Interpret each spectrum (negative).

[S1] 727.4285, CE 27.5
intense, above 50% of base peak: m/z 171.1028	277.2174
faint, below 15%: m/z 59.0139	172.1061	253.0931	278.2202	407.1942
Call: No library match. No confident formula. Low-mass fragments fit 171.1028 C9H15O3-, 59.0139 C2H3O2-.

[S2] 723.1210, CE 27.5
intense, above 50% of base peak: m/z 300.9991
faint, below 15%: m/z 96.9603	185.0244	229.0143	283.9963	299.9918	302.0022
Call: Best ion formula, uncertain: C34H27O18-. Estimated probability 0.51.

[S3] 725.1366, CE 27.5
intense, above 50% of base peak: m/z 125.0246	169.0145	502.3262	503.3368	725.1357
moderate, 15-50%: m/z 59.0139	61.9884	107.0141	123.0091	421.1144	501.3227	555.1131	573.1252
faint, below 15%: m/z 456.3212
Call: Best ion formula, uncertain: C34H29O18-. Estimated probability 0.83.
Assigned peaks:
  59.0139: C2H3O2-
  125.0246: C6H5O3-
  169.0145: C7H5O5-
  421.1144: C20H21O10-
  573.1252: C27H25O14- loss of C7H4O4
  725.1357: C34H29O18- (precursor)

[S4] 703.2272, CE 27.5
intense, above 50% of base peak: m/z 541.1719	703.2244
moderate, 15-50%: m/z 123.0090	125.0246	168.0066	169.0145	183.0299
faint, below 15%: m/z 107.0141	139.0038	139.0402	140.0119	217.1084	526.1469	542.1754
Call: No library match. No confident formula. Low-mass fragments fit 139.0402 C7H7O3-, 125.0246 C6H5O3-.

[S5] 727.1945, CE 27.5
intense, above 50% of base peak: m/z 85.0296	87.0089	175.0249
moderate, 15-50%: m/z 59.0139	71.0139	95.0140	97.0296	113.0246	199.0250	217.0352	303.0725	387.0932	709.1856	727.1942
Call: C28H39O22-; most likely C28H40O22 as [M-H]-. No structure assigned. Estimated probability 0.75.
Assigned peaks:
  59.0139: C2H3O2-
  71.0139: C3H3O2-
  85.0296: C4H5O2-
  87.0089: C3H3O3-
  95.0140: C5H3O2-
  97.0296: C5H5O2-
  113.0246: C5H5O3-
  175.0249: C6H7O6-
  199.0250: C8H7O6-
  217.0352: C8H9O7-
  303.0725: C12H15O9-
  387.0932: C16H19O11-
  709.1856: C28H37O21- loss of H2O
  727.1942: C28H39O22- (precursor)

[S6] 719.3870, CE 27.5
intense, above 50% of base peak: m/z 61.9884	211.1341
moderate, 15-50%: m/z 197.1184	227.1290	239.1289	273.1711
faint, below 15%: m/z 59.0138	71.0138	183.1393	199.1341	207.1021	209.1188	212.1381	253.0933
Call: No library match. Candidate ion formulas, none certain: C36H55N4O11-, score 0.14. Low-mass fragments fit 59.0138 C2H3O2-.

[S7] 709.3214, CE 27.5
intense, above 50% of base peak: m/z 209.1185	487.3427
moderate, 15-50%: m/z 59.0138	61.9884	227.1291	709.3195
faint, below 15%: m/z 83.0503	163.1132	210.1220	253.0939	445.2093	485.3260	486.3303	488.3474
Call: Best ion formula, uncertain: C33H54ClO14-. Estimated probability 0.68.
Assigned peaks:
  59.0138: C2H3O2-
  209.1185: C12H17O3-
  227.1291: C12H19O4-
  253.0939: C9H17O8-
  445.2093: C21H33O10-
  487.3427: C30H47O5-
  709.3195: C33H54ClO14- (precursor)

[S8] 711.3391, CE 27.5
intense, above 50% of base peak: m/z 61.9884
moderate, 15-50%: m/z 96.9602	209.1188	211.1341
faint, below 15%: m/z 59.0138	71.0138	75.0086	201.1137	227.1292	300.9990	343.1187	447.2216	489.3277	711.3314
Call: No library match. No confident formula. Low-mass fragments fit 75.0086 C2H3O3-, 71.0138 C3H3O2-, 59.0138 C2H3O2-.

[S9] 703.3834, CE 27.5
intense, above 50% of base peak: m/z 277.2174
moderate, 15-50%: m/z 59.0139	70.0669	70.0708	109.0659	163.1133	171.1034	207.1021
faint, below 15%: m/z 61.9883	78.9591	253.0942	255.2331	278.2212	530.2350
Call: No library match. No confident formula. Low-mass fragments fit 171.1034 C9H15O3-, 163.1133 C11H15O-, 109.0659 C7H9O-, 59.0139 C2H3O2-.

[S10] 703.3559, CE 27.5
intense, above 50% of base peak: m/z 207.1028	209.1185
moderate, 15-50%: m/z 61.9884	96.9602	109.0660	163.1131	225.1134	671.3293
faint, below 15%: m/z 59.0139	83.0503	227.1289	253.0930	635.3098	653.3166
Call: Best ion formula, uncertain: C34H55O15-. Estimated probability 0.63.
Assigned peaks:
  59.0139: C2H3O2-
  83.0503: C5H7O-
  109.0660: C7H9O-
  163.1131: C11H15O-
  207.1028: C12H15O3-
  209.1185: C12H17O3-
  225.1134: C12H17O4-
  227.1289: C12H19O4-
  253.0930: C9H17O8-
  635.3098: C33H47O12- loss of CH8O3
  671.3293: C33H51O14- loss of CH4O

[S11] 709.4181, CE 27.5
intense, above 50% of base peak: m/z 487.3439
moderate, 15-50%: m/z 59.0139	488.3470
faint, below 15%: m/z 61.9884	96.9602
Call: Tentatively Rosamultin, CC1CCC2(C(=O)OC3OC(CO)C(O)C(O)C3O)CCC3(C)C(=CCC4C5(C)CC(O)C(O)C(C)(C)C5CCC43C)C2C1(C)O or a related isomer (C36H58O10, [M+CH3COO]-). Likely class: Prenol lipids. Estimated probability 0.65.
Assigned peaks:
  59.0139: C2H3O2-
  487.3439: C30H47O5-
Ranked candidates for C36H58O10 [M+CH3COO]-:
  Pedunculoside, CC1CCC2(C(=O)OC3OC(CO)C(O)C(O)C3O)CCC3(C)C(=CCC4C5(C)CCC(O)C(C)(CO)C5CCC43C)C2C1(C)O (19%)
  Arjunglucoside II, CC1(C)CCC2(C(=O)OC3OC(CO)C(O)C(O)C3O)CCC3(C)C(=CCC4C5(C)CC(O)C(O)C(C)(CO)C5CCC43C)C2C1 (17%)
  Rosamultin, CC1CCC2(C(=O)OC3OC(CO)C(O)C(O)C3O)CCC3(C)C(=CCC4C5(C)CC(O)C(O)C(C)(C)C5CCC43C)C2C1(C)O (9%)
  CC1(C)CCC2(C(=O)OC3OC(CO)C(O)C(O)C3O)CCC3(C)C(=CCC4C5(C)CC(O)C(O)C(C)(C)C5CCC43C)C2C1O (6%)
  CC1(C)CCC2(C(=O)OC3OC(CO)C(O)C(O)C3O)CCC3(C)C(=CCC4C5(C)CCC(O)C(C)(CO)C5CCC43C)C2C1O (3%)
  none of these (46%)

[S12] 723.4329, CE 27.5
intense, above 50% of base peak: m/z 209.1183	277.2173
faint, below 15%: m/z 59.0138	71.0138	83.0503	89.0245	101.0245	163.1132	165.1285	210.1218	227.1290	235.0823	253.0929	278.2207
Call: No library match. Candidate ion formulas, none certain: C39H63O12-, score 0.90. If C39H63O12-: main product ions: 277.2173 C18H29O2-, 253.0929 C9H17O8-, 227.1290 C12H19O4-, 209.1183 C12H17O3-.

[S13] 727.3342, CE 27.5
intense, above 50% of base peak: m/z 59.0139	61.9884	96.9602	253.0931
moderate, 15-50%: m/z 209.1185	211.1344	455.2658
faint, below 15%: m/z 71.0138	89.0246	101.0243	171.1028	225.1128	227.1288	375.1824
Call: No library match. No confident formula. Low-mass fragments fit 171.1028 C9H15O3-, 101.0243 C4H5O3-, 89.0246 C3H5O3-, 71.0138 C3H3O2-, 59.0139 C2H3O2-.

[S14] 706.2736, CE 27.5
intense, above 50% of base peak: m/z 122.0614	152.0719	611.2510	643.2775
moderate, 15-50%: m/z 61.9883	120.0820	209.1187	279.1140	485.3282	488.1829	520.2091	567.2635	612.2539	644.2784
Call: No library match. No confident formula. Low-mass fragments fit 152.0719 C8H10NO2-, 122.0614 C7H8NO-, 120.0820 C8H10N-.

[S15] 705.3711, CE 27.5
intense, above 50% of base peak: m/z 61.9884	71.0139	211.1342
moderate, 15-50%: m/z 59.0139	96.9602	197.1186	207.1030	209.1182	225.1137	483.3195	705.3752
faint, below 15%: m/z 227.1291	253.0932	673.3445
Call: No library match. No confident formula. Mass differences fit CH4O to 673.3445. Low-mass fragments fit 71.0139 C3H3O2-, 59.0139 C2H3O2-.

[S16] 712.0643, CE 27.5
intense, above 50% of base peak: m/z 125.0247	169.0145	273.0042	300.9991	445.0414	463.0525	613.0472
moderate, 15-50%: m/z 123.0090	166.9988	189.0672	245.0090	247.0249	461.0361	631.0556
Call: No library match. No confident formula. Low-mass fragments fit 125.0247 C6H5O3-.

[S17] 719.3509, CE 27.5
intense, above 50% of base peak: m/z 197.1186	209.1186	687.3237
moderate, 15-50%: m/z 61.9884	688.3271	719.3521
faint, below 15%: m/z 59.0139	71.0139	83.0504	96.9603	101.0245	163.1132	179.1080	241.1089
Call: Best ion formula, uncertain: C34H55O16-. Estimated probability 0.59.
Assigned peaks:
  59.0139: C2H3O2-
  71.0139: C3H3O2-
  83.0504: C5H7O-
  101.0245: C4H5O3-
  163.1132: C11H15O-
  179.1080: C11H15O2-
  197.1186: C11H17O3-
  209.1186: C12H17O3-
  241.1089: C12H17O5-
  687.3237: C33H51O15- loss of CH4O
  719.3521: C34H55O16- (precursor)

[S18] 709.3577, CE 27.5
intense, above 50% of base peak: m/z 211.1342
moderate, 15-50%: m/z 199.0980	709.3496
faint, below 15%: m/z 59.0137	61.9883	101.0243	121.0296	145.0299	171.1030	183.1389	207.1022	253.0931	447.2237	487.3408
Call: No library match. No confident formula. Low-mass fragments fit 171.1030 C9H15O3-, 101.0243 C4H5O3-, 59.0137 C2H3O2-.

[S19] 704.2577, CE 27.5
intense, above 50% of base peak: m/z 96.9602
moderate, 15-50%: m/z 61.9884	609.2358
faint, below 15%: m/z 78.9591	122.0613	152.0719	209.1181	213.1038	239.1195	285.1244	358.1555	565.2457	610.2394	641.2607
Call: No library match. No confident formula. Low-mass fragments fit 152.0719 C8H10NO2-, 122.0613 C7H8NO-.

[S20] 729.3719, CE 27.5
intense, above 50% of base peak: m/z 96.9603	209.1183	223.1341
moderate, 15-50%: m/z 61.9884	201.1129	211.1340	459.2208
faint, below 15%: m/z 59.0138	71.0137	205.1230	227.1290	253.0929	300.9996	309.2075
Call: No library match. No confident formula. Low-mass fragments fit 71.0137 C3H3O2-, 59.0138 C2H3O2-.

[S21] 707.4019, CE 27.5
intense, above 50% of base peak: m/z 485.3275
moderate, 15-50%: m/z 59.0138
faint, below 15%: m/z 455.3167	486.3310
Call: C38H59O12-; most likely C36H56O10 as [M+CH3COO]-. No structure assigned. Estimated probability 0.82.
Assigned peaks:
  59.0138: C2H3O2-
  455.3167: C29H43O4-
  485.3275: C30H45O5-

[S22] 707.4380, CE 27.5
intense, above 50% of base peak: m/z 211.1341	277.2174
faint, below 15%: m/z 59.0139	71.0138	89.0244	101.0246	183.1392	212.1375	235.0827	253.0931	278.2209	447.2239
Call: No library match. Candidate ion formulas, none certain: C39H63O11-, score 0.90. If C39H63O11-: assigned ions: 277.2174 C18H29O2-, 253.0931 C9H17O8-, 235.0827 C9H15O7-, 211.1341 C12H19O3-, 183.1392 C11H19O2-, 59.0139 C2H3O2-.

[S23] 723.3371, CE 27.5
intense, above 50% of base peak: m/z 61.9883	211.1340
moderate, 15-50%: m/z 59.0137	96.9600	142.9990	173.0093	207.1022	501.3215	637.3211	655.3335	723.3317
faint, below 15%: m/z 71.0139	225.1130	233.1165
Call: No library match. No confident formula. Low-mass fragments fit 173.0093 C6H5O6-, 142.9990 C5H3O5-, 71.0139 C3H3O2-, 59.0137 C2H3O2-.

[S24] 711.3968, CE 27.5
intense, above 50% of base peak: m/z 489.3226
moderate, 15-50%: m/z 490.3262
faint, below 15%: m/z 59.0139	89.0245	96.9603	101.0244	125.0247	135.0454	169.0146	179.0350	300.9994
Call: C37H59O13-; most likely C35H56O11 as [M+CH3COO]-. No structure assigned. Estimated probability 0.73.
Assigned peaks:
  59.0139: C2H3O2-
  489.3226: C29H45O6-

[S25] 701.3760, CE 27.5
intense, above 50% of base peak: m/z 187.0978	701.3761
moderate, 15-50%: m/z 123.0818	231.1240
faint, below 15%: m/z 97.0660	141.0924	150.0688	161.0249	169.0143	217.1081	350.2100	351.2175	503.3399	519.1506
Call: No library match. Candidate ion formulas, none certain: C35H57O14-, score 0.87. If C35H57O14-: peaks explained: 503.3399 C30H47O6-, 351.2175 C20H31O5-, 231.1240 C11H19O5-, 217.1081 C10H17O5-, 187.0978 C9H15O4-, 169.0143 C7H5O5-, 161.0249 C9H5O3-, 141.0924 C8H13O2-, 123.0818 C8H11O-, 97.0660 C6H9O-.

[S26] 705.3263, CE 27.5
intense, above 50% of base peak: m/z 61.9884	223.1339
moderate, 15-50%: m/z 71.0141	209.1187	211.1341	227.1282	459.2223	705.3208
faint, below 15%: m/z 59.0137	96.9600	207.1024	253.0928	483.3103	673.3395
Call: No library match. No confident formula. Low-mass fragments fit 71.0141 C3H3O2-, 59.0137 C2H3O2-.

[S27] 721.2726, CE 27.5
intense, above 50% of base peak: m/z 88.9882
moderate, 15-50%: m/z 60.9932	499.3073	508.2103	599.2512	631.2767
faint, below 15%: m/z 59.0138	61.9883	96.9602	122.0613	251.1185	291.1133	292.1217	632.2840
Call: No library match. No confident formula. Low-mass fragments fit 122.0613 C7H8NO-, 59.0138 C2H3O2-.

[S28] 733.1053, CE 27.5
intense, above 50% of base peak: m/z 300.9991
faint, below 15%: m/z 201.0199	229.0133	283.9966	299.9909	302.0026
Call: Best ion formula, uncertain: C35H25O18-. Estimated probability 0.84.

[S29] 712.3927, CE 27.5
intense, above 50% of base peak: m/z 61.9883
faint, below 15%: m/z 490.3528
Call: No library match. No confident formula.

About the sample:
Organism listed for the study: Punica granatum
Instrument: Q Exactive
Project: Reference metabolome of Punica granatum, several tissues, redundant spectra removed
